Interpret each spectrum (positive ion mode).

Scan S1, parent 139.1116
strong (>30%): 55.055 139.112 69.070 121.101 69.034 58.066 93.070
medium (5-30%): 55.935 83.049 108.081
Composition C9H15O+; not identified further. RT 0.4 min.

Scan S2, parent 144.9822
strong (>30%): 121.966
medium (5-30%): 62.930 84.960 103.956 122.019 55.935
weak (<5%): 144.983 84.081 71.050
Reads as inorganic or metal-containing ion. (p = 0.80). RT 0.1 min.

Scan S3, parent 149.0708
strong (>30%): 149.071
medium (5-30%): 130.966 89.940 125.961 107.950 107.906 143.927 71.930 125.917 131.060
Tentative composition C8H9N2O+. This spectrum alone may not be enough to confirm it. RT 0.4 min.

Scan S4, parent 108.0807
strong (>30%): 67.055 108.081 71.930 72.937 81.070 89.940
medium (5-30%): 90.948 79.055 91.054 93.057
Tentative composition C7H10N+. Possibly formed in the source. (p = 0.87). RT 0.4 min.
Peak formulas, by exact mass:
67.055: C5H7+
79.055: C6H7+
81.070: C6H9+
91.054: C7H7+
93.057: C6H7N+•
108.081: C7H10N+ precursor

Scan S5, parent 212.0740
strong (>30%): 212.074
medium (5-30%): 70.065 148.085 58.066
Tentative composition C10H14NO2S+. (p = 0.68). RT 0.4 min.
Peak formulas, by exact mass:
58.066: C3H8N+
70.065: C4H8N+
212.074: C10H14NO2S+ precursor

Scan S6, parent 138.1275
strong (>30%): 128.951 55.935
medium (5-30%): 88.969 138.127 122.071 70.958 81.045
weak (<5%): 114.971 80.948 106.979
Tentative composition C9H16N+. This spectrum alone may not be enough to confirm it. Much of the strong signal is not assigned to this ion. RT 0.3 min.

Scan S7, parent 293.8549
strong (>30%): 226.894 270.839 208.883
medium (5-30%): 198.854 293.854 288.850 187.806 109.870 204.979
Reads as inorganic or metal-containing ion. (p = 0.80). RT 0.1 min.

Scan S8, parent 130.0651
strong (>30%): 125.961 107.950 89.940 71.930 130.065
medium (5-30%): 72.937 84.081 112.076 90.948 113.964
Tentative composition C9H8N+. Much of the strong signal is not assigned to this ion. RT 0.5 min.

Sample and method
Organism: Pseudomonas psychrophila
Mass spectrometer: Q Exactive
Preparation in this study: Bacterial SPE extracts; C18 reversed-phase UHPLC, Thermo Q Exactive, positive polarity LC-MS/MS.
Method: C18 RP, positive, Q Exactive
Treatment: 3 mM iron added
Dose: 3 mM
Study: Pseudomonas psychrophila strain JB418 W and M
Keywords: bacteria, cheese culture
